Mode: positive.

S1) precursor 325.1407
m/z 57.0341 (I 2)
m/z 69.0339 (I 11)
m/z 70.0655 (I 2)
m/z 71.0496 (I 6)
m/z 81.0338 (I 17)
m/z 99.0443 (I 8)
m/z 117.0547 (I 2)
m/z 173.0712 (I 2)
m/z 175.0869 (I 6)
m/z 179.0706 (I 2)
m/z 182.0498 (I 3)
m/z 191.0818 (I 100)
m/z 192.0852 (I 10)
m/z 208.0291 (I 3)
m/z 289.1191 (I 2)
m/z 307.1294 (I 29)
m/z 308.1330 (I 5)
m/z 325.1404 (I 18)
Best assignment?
[M+H]+ of C15H20N2O6, probably Quinoxalinedione + 2Methyl +, Cc1cc2[nH]c(=O)c(=O)n(CC(O)C(O)C(O)CO)c2cc1C. Estimated probability 0.84. Eluted at 2.3 min.
Annotated peaks: 325.1404 = precursor; 307.1294 = C15H19N2O5+ loss of H2O; 191.0818 = C10H11N2O2+ (piece *n1c(=O)c(=O)[nH]c2cc(C)c(C)cc21); 175.0869 = C10H11N2O+ loss of C5H10O5; 99.0443 = C5H7O2+; 81.0338 = C5H5O+; 71.0496 = C4H7O+; 69.0339 = C4H5O+
Structure candidates for C15H20N2O6 [M+H]+, most likely first: Quinoxalinedione + 2Methyl +, Cc1cc2[nH]c(=O)c(=O)n(CC(O)C(O)C(O)CO)c2cc1C 0.84; none of these 0.16

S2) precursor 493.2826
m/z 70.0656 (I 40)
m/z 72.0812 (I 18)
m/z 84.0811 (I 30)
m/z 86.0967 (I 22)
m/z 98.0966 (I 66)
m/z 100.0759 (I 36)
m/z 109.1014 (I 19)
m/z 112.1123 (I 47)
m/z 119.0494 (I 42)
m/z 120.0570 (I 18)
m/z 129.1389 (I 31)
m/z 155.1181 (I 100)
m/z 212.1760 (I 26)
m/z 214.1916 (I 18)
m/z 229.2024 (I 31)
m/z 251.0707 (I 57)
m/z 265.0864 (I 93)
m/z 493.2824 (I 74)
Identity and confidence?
[M+H]+ of C28H36N4O4; a weak lead is O=C1C2c3cc(ccc3OC2c2ccc(O)cc2)C2CC(O)=NCCCN1CCCCNCCCN2 or something close to it. Estimated probability 0.51. Eluted at 2.4 min.
Annotated peaks: 493.2824 = precursor; 265.0864 = C17H13O3+; 251.0707 = C16H11O3+; 229.2024 = C11H25N4O+; 214.1916 = C11H24N3O+; 212.1760 = C11H22N3O+; 155.1181 = C8H15N2O+; 129.1389 = C7H17N2+; 120.0570 = C8H8O+•; 119.0494 = C8H7O+; 112.1123 = C7H14N+; 109.1014 = C8H13+; 100.0759 = C5H10NO+; 98.0966 = C6H12N+; 86.0967 = C5H12N+; 84.0811 = C5H10N+; 72.0812 = C4H10N+; 70.0656 = C4H8N+
Structure candidates for C28H36N4O4 [M+H]+, most likely first: O=C1C2c3cc(ccc3OC2c2ccc(O)cc2)C2CC(O)=NCCCN1CCCCNCCCN2 0.37; O=C1CC2NCCCCNCCCN(CCCN1)C(=O)C1c3cc2ccc3OC1c1ccc(O)cc1 0.08; O=C1CC2NCCCNCCCCN(CCCN1)C(=O)C=Cc1ccc(O)c(c1)Oc1ccc2cc1 0.08; O=C1CC2NCCCNCCCCN(CCCN1)C(=O)C1c3c(cccc32)OC1c1ccc(O)cc1 0.06; none of these 0.41

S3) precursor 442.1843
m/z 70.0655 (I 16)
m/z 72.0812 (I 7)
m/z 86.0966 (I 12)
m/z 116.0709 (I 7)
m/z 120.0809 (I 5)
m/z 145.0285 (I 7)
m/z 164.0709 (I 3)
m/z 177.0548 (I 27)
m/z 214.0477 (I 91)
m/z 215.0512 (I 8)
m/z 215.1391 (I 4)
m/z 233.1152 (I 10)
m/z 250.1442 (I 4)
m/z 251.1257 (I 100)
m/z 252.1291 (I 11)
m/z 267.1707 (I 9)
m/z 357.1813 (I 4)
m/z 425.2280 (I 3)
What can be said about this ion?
Low-mass fragments fit 120.0809 C8H10N+, 116.0709 C5H10NO2+, 86.0966 C5H12N+, 72.0812 C4H10N+, 70.0655 C4H8N+. Often a marker: 70.0655 (proline immonium); isomers are possible. Eluted at 2.3 min.

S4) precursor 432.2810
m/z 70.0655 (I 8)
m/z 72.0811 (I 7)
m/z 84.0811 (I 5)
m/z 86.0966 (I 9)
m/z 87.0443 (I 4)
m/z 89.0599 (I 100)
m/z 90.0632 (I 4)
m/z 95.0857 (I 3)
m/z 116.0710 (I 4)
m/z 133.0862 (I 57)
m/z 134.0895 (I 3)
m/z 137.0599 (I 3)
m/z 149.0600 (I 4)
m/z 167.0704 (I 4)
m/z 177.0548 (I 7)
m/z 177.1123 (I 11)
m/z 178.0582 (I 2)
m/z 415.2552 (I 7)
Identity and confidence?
[M+NH4]+ of C18H38O10, probably Nonaethylene glycol, OCCOCCOCCOCCOCCOCCOCCOCCOCCO. Estimated probability 0.81. Eluted at 2.4 min.
Annotated peaks: 415.2552 = C18H39O10+ loss of NH3; 177.1123 = C8H17O4+ (piece *CCOCCOCCOCCO); 177.0548 = C10H9O3+; 133.0862 = C6H13O3+ (piece *CCOCCOCCO); 89.0599 = C4H9O2+ (piece *CCOCCO); 87.0443 = C4H7O2+
Structure candidates for C18H38O10 [M+NH4]+, most likely first: Nonaethylene glycol, OCCOCCOCCOCCOCCOCCOCCOCCOCCO 0.81; none of these 0.19

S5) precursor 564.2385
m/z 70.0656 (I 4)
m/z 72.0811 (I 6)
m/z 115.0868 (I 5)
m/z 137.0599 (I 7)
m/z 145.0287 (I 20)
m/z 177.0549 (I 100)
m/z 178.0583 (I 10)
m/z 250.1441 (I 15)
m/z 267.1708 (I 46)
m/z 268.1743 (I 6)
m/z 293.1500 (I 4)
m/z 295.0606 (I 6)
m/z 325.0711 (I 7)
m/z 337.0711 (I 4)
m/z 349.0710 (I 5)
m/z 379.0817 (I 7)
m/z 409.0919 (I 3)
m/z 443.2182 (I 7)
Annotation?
Low-mass fragments fit 137.0599 C8H9O2+, 115.0868 C5H11N2O+, 72.0811 C4H10N+. Ranked ion formulas (unconfirmed): C27H38N3O8S+ 0.09. Eluted at 2.4 min.

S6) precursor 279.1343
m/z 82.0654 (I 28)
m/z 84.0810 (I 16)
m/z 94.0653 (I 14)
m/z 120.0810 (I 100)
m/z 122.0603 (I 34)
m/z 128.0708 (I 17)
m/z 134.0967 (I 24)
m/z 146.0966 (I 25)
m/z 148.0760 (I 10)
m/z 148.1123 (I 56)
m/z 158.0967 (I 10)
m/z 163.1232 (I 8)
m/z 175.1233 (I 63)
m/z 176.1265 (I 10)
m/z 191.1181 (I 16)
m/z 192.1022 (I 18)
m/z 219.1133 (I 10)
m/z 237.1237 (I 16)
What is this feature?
Ion formula probably C14H19N2O4+. Estimated probability 0.52. Eluted at 2.3 min.
Annotated peaks: 237.1237 = C12H17N2O3+ loss of C2H2O; 219.1133 = C12H15N2O2+ loss of C2H4O2; 192.1022 = C11H14NO2+ loss of C3H5NO2; 191.1181 = C11H15N2O+ loss of C3H4O3; 175.1233 = C11H15N2+ loss of C3H4O4; 163.1232 = C10H15N2+ loss of C4H4O4; 158.0967 = C11H12N+ loss of C3H7NO4; 148.1123 = C10H14N+ loss of C4H5NO4; 148.0760 = C9H10NO+ loss of C5H9NO3; 146.0966 = C10H12N+ loss of C4H7NO4; 134.0967 = C9H12N+ loss of C5H7NO4; 128.0708 = C6H10NO2+ loss of C8H9NO2; 122.0603 = C7H8NO+ loss of C7H11NO3; 120.0810 = C8H10N+ loss of C6H9NO4; 94.0653 = C6H8N+ loss of C8H11NO4; 84.0810 = C5H10N+ loss of C9H9NO4; 82.0654 = C5H8N+ loss of C9H11NO4

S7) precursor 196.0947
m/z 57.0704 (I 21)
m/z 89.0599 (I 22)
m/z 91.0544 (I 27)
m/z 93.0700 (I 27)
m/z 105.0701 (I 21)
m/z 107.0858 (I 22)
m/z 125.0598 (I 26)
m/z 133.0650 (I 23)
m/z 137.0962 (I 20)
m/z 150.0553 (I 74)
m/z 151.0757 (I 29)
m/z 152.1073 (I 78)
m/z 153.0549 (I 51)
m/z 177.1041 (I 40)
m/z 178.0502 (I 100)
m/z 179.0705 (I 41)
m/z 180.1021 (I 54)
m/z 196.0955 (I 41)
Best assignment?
Ion formula probably C8H15NNaO3+. This ion alone may not settle the call. Eluted at 2.2 min.

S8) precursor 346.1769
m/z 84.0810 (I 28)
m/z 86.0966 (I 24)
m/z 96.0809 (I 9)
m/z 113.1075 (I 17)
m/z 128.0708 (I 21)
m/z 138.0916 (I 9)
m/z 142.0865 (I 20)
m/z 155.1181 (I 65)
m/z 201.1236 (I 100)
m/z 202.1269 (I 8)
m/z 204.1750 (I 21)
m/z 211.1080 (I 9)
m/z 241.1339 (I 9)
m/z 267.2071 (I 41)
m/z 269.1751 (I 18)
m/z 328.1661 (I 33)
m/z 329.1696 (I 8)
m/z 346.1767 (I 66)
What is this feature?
Neutral losses: H2O to 328.1661. Low-mass fragments fit 155.1181 C8H15N2O+, 142.0865 C7H12NO2+, 138.0916 C8H12NO+, 128.0708 C6H10NO2+, 113.1075 C6H13N2+, 96.0809 C6H10N+, 86.0966 C5H12N+, 84.0810 C5H10N+. Often a marker: 86.0966 (leucine or isoleucine immonium), 84.0810 (lysine or pipecolate immonium); isomers are possible. Eluted at 2.2 min.

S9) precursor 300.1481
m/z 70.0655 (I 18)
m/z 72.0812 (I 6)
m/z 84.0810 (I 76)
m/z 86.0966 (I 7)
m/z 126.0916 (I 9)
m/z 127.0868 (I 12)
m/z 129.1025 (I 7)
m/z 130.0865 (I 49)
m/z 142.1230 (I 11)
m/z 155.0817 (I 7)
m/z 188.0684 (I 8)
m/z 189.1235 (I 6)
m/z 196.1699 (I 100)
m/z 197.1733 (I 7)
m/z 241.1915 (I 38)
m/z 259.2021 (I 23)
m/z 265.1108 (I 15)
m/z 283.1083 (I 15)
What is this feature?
Ion formula probably C11H26NO6S+. This scan alone may not settle the call. Eluted at 2.3 min.

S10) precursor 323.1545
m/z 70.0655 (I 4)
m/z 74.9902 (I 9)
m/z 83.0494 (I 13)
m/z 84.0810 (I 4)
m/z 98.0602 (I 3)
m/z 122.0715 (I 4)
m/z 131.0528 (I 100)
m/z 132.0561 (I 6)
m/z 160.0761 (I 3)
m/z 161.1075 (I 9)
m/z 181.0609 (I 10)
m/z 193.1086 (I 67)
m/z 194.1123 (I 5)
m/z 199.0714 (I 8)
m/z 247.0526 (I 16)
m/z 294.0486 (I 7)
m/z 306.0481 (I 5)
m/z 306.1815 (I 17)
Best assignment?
Low-mass fragments fit 161.1075 C10H13N2+, 83.0494 C5H7O+. Eluted at 2.2 min.

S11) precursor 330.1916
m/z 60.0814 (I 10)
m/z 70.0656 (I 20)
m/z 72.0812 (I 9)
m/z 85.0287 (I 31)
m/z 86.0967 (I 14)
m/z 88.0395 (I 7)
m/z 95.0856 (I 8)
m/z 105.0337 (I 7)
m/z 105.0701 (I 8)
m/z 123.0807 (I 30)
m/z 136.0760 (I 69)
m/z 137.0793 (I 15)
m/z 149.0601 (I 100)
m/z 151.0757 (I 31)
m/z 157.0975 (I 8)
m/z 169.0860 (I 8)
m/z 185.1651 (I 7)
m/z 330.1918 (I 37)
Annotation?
Ion formula probably C16H28NO6+. This spectrum alone may not be enough to confirm it. Estimated probability 0.73. Eluted at 2.3 min.
Annotated peaks: 330.1918 = precursor; 169.0860 = C9H13O3+ loss of C7H15NO3; 151.0757 = C9H11O2+ loss of C7H17NO4; 149.0601 = C9H9O2+ loss of C7H19NO4; 136.0760 = C8H10NO+ loss of C8H18O5; 123.0807 = C8H11O+; 105.0701 = C8H9+; 105.0337 = C7H5O+; 95.0856 = C7H11+; 88.0395 = C3H6NO2+; 86.0967 = C5H12N+; 85.0287 = C4H5O2+; 72.0812 = C4H10N+; 70.0656 = C4H8N+; 60.0814 = C3H10N+

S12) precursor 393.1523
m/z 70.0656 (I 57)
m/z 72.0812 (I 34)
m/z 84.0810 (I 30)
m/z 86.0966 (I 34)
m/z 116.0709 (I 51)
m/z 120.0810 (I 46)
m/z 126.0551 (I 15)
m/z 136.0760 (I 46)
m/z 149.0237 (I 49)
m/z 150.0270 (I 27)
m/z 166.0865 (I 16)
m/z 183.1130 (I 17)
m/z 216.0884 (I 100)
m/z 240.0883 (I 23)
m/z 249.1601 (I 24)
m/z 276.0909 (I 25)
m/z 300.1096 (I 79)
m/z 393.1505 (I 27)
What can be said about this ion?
[M+H]+ of C16H20N6O6; best candidate, uncertain: COC(=O)NC(C(=O)OC)C(O)Cc1c(C)nc2n(C)c3nc[nH]c3c(=O)n12. Likely class: Carboxylic acids and derivatives. This scan alone may not settle the call. Estimated probability 0.60. Eluted at 2.2 min.
Annotated peaks: 393.1505 = precursor; 300.1096 = C14H14N5O3+ loss of C2H7NO3; 249.1601 = C14H21N2O2+ loss of C2N4O4; 240.0883 = C12H10N5O+ loss of C4H11NO5; 216.0884 = C10H10N5O+ loss of C6H11NO5; 183.1130 = C9H15N2O2+; 166.0865 = C9H12NO2+; 149.0237 = C8H5O3+; 136.0760 = C8H10NO+; 126.0551 = C6H8NO2+; 120.0810 = C8H10N+; 116.0709 = C5H10NO2+; 86.0966 = C5H12N+; 84.0810 = C5H10N+; 72.0812 = C4H10N+; 70.0656 = C4H8N+
Structure candidates for C16H20N6O6 [M+H]+, most likely first: COC(=O)NC(C(=O)OC)C(O)Cc1c(C)nc2n(C)c3nc[nH]c3c(=O)n12 0.60; none of these 0.40

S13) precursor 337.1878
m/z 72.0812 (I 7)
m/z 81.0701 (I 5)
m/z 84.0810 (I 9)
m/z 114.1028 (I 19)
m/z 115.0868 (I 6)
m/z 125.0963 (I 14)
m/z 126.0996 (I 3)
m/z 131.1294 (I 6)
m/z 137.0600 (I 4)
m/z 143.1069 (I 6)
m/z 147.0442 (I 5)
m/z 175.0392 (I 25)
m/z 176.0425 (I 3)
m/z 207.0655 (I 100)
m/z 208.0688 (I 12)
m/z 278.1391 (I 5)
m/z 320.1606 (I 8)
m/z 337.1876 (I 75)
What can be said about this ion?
[M+H]+ of C16H24N4O4; probably Sinapoylagmatine, COc1cc(C=CC(=O)NCCCCN=C(N)N)cc(OC)c1O or a near isomer. Likely class: Cinnamic acids and derivatives. Estimated probability 0.87. Eluted at 2.3 min.
Annotated peaks: 337.1876 = precursor; 320.1606 = C16H22N3O4+ loss of NH3; 278.1391 = C15H20NO4+ loss of CH5N3; 207.0655 = C11H11O4+ loss of C5H14N4; 175.0392 = C10H7O3+ loss of C6H18N4O; 147.0442 = C9H7O2+ loss of C7H18N4O2; 143.1069 = C8H15O2+ loss of C8H10N4O2; 137.0600 = C8H9O2+; 131.1294 = C5H15N4+; 125.0963 = C8H13O+; 115.0868 = C5H11N2O+; 114.1028 = C5H12N3+; 84.0810 = C5H10N+; 81.0701 = C6H9+; 72.0812 = C4H10N+
Structure candidates for C16H24N4O4 [M+H]+, most likely first: Sinapoylagmatine, COc1cc(C=CC(=O)NCCCCN=C(N)N)cc(OC)c1O 0.32; none of these 0.68

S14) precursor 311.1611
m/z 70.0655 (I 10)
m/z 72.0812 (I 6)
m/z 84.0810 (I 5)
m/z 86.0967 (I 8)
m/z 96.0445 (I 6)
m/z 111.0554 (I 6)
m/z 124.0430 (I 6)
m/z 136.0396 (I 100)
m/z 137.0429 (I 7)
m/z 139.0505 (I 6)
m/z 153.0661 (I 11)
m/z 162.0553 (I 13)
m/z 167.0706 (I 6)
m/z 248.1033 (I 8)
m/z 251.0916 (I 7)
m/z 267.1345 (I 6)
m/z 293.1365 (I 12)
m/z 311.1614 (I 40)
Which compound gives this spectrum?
Ranked ion formulas (unconfirmed): C15H23N2O5+ 0.62. Top candidate: [M+H]+ of C15H22N2O5. If C15H23N2O5+: fragments: 267.1345 C13H19N2O4+, 251.0916 C13H15O5+, 167.0706 C9H11O3+, 162.0553 C9H8NO2+, 153.0661 C7H9N2O2+, 139.0505 C6H7N2O2+, 136.0396 C7H6NO2+, 111.0554 C5H7N2O+, 96.0445 C5H6NO+, 86.0967 C5H12N+, 84.0810 C5H10N+, 72.0812 C4H10N+, 70.0655 C4H8N+. Eluted at 2.2 min.

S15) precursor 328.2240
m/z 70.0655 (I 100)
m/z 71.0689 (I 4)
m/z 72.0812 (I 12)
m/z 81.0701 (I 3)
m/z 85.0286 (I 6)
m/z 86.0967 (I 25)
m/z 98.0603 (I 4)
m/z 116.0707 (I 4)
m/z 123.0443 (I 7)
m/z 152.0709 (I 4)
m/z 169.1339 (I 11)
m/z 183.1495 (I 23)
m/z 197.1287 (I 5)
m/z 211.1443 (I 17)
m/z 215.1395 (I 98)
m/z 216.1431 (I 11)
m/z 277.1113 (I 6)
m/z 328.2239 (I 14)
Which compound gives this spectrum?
[M+H]+ of C16H29N3O4; a weak lead is CCC(C)C(NC(=O)C1CCCN1C(=O)C(N)C(C)C)C(=O)O or something close to it. Estimated probability 0.52. Eluted at 2.2 min.
Annotated peaks: 328.2239 = precursor; 215.1395 = C10H19N2O3+ loss of C6H11NO; 211.1443 = C11H19N2O2+ loss of C5H11NO2; 197.1287 = C10H17N2O2+ loss of C6H13NO2; 183.1495 = C10H19N2O+ loss of C6H11NO3; 169.1339 = C9H17N2O+ loss of C7H13NO3; 123.0443 = C7H7O2+; 116.0707 = C5H10NO2+; 86.0967 = C5H12N+; 85.0286 = C4H5O2+; 72.0812 = C4H10N+; 70.0655 = C4H8N+
Structure candidates for C16H29N3O4 [M+H]+, most likely first: Ile-Pro-Val, CCC(C)C(N)C(=O)N1CCCC1C(=O)NC(C(=O)O)C(C)C 0.28; Leu-Pro-Val, CC(C)CC(N)C(=O)N1CCCC1C(=O)NC(C(=O)O)C(C)C 0.10; CCC(C)C(NC(=O)C1CCCN1C(=O)C(N)C(C)C)C(=O)O 0.03; none of these 0.59

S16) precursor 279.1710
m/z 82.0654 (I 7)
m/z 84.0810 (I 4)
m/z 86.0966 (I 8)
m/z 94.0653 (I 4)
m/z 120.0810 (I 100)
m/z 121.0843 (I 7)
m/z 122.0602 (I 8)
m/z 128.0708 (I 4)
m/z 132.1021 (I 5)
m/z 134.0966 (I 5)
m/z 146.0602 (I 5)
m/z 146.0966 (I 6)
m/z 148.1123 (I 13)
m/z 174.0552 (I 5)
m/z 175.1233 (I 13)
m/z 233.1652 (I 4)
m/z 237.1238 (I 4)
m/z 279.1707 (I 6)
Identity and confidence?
[M+H]+ of C15H22N2O3; a weak lead is Phenylalanylisoleucine, CCC(C)C(NC(=O)C(N)Cc1ccccc1)C(=O)O or something close to it. Likely class: Carboxylic acids and derivatives. Estimated probability 0.53. Eluted at 2.3 min.
Annotated peaks: 279.1707 = precursor; 237.1238 = C12H17N2O3+ loss of C3H6; 233.1652 = C14H21N2O+ loss of CH2O2; 175.1233 = C11H15N2+ loss of C4H8O3; 148.1123 = C10H14N+ loss of C5H9NO3; 146.0966 = C10H12N+ loss of C5H11NO3; 146.0602 = C9H8NO+ loss of C6H15NO2; 134.0966 = C9H12N+ loss of C6H11NO3; 132.1021 = C6H14NO2+ loss of C9H9NO; 128.0708 = C6H10NO2+ loss of C9H13NO; 122.0602 = C7H8NO+ loss of C8H15NO2; 120.0810 = C8H10N+ loss of C7H13NO3; 94.0653 = C6H8N+ loss of C9H15NO3; 86.0966 = C5H12N+ loss of C10H11NO3; 82.0654 = C5H8N+ loss of C10H15NO3

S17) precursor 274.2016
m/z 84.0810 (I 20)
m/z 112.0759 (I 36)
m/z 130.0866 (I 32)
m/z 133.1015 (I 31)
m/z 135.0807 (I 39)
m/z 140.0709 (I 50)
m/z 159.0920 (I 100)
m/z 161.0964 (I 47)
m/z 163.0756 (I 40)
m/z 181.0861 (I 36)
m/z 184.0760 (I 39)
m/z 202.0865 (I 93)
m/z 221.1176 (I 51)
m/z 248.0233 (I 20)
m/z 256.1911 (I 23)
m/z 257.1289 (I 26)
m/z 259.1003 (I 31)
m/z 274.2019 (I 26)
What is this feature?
Neutral losses: H2O to 256.1911. Low-mass fragments fit 159.0920 C10H11N2+, 130.0866 C6H12NO2+, 112.0759 C6H10NO+, 84.0810 C5H10N+. Often a marker: 159.0920 (tryptophan immonium), 84.0810 (lysine or pipecolate immonium); isomers are possible. Eluted at 2.3 min.

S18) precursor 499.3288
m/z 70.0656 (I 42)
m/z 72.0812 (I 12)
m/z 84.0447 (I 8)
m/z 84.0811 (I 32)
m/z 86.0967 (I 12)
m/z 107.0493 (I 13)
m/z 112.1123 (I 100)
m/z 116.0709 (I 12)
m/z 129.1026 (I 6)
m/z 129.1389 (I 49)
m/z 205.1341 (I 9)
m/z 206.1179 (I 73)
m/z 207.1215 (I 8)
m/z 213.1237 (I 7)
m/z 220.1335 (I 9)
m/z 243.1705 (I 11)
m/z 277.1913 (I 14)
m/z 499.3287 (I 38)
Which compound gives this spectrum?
[M+H]+ of C28H42N4O4; a weak lead is O=C(CCc1ccccc1O)NCCCNCCCCNCCCNC(=O)CCc1ccccc1O or something close to it. Estimated probability 0.51. Eluted at 2.3 min.
Annotated peaks: 499.3287 = precursor; 277.1913 = C16H25N2O2+; 243.1705 = C12H23N2O3+; 220.1335 = C13H18NO2+; 213.1237 = C10H17N2O3+; 206.1179 = C12H16NO2+; 205.1341 = C12H17N2O+; 129.1389 = C7H17N2+; 129.1026 = C6H13N2O+; 116.0709 = C5H10NO2+; 112.1123 = C7H14N+; 107.0493 = C7H7O+; 86.0967 = C5H12N+; 84.0811 = C5H10N+; 84.0447 = C4H6NO+; 72.0812 = C4H10N+; 70.0656 = C4H8N+
Structure candidates for C28H42N4O4 [M+H]+, most likely first: O=C(CCc1ccccc1O)NCCCNCCCCNCCCNC(=O)CCc1ccccc1O 0.17; NCCCNCCCCN(CCCNC(=O)CCc1ccc(O)cc1)C(=O)CCc1ccc(O)cc1 (in silico) 0.07; O=C(CCc1ccc(O)cc1)NCCCNCCCCNCCCNC(=O)CCc1ccc(O)cc1 0.04; none of these 0.72

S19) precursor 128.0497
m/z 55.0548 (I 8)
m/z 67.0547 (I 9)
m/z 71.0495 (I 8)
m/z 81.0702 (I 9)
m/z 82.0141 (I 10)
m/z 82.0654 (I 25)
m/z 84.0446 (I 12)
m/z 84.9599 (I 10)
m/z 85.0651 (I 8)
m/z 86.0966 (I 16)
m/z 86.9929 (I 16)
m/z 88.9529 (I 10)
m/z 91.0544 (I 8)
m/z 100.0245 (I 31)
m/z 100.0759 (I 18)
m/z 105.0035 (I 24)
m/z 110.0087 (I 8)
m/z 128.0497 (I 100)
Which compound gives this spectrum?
Ion formula probably C9H6N+. This ion alone may not settle the call. Some main peaks are unassigned, so the spectrum may be mixed. Eluted at 2.3 min.

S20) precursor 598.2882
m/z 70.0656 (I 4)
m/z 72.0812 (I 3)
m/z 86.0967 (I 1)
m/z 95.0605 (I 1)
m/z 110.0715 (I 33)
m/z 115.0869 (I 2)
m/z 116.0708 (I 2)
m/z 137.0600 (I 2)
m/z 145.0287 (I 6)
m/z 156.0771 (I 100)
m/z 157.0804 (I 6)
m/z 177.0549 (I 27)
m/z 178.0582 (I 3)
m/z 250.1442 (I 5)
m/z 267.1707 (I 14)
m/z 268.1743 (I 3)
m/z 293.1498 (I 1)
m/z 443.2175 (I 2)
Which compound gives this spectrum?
Low-mass fragments fit 156.0771 C6H10N3O2+, 110.0715 C5H8N3+. Often a marker: 110.0715 (histidine immonium); isomers are possible. Ranked ion formulas (unconfirmed): C30H40N5O8+ 0.15. Eluted at 2.2 min.

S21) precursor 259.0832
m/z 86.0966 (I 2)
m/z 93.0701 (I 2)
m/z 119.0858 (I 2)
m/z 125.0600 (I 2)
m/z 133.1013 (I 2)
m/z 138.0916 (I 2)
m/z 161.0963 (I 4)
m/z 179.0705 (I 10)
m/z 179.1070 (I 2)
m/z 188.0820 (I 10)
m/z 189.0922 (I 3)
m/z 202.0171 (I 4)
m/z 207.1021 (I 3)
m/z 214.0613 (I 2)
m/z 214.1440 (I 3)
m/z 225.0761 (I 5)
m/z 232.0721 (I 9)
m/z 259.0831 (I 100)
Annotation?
The ion is C12H11N4O3+. This scan alone may not settle the call. Eluted at 2.2 min.

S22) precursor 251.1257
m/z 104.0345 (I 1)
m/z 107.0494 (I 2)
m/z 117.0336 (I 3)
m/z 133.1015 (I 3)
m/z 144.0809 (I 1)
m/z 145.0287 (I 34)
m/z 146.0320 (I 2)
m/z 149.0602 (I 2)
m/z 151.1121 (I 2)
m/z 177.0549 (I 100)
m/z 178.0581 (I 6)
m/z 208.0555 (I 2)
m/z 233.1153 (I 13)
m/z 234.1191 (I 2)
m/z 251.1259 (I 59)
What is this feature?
C12H20NaO4+; most likely C12H20O4 as [M+Na]+. No structure assigned. Some main peaks are unassigned, so the spectrum may be mixed. Eluted at 2.3 min.

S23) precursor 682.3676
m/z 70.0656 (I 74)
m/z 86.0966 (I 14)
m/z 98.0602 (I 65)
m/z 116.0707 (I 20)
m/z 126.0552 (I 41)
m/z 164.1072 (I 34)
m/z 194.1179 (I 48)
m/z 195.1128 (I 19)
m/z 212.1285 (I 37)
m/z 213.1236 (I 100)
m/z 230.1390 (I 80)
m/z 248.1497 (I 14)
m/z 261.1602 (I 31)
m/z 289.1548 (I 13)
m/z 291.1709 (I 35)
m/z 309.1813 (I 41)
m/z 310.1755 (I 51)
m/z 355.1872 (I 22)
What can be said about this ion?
Low-mass fragments fit 164.1072 C10H14NO+, 126.0552 C6H8NO2+, 116.0707 C5H10NO2+, 98.0602 C5H8NO+, 86.0966 C5H12N+, 70.0656 C4H8N+. Often a marker: 70.0656 (proline immonium); isomers are possible. Eluted at 2.2 min.

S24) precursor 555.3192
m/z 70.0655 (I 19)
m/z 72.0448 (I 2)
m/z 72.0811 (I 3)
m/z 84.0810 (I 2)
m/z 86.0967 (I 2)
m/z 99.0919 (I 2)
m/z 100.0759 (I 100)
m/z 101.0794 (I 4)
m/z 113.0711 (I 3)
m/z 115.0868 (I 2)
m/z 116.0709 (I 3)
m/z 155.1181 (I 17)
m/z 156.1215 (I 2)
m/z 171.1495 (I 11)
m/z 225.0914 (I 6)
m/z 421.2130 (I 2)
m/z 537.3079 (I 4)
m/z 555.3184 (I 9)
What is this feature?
C30H43N4O6+; most likely C30H42N4O6 as [M+H]+. No structure assigned. This scan alone may not settle the call. Estimated probability 0.78. Eluted at 2.2 min.
Annotated peaks: 555.3184 = precursor; 537.3079 = C30H41N4O5+ loss of H2O; 225.0914 = C15H13O2+; 171.1495 = C9H19N2O+; 155.1181 = C8H15N2O+; 100.0759 = C5H10NO+; 70.0655 = C4H8N+

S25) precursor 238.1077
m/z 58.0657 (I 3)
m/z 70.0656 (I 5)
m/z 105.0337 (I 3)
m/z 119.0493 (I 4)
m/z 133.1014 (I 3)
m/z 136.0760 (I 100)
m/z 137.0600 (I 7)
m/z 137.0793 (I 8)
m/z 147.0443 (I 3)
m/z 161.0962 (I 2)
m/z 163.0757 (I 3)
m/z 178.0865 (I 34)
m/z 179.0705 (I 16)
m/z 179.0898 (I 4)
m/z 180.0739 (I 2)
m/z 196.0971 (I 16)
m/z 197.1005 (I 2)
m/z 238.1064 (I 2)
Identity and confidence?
[M+H]+ of C12H15NO4; a weak lead is methyl (2S)-2-acetamido-3-(4-hydroxyphenyl)propanoate, COC(=O)C(Cc1ccc(O)cc1)NC(C)=O or something close to it. Estimated probability 0.51. Eluted at 2.3 min.
Annotated peaks: 238.1064 = precursor; 196.0971 = C10H14NO3+ loss of C2H2O; 179.0705 = C10H11O3+ loss of C2H5NO; 178.0865 = C10H12NO2+ loss of C2H4O2; 137.0600 = C8H9O2+ loss of C4H7NO2; 136.0760 = C8H10NO+ loss of C4H6O3; 70.0656 = C4H8N+ loss of C8H8O4
Structure candidates for C12H15NO4 [M+H]+, most likely first: methyl (2S)-2-acetamido-3-(4-hydroxyphenyl)propanoate, COC(=O)C(Cc1ccc(O)cc1)NC(C)=O 0.41; 3-(4-hydroxyphenyl)-2-(propanoylamino)propanoic acid, CCC(=O)NC(Cc1ccc(O)cc1)C(=O)O 0.04; none of these 0.55

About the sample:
Source: Mus musculus
Mass spectrometer: Q Exactive
Study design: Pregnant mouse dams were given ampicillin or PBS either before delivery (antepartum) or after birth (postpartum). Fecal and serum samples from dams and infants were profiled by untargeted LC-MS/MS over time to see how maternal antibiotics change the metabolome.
Material: feces
Method: C18 positive mode DDA Q Exactive
Dataset: Maternal Infant Mouse Antibiotics
MassIVE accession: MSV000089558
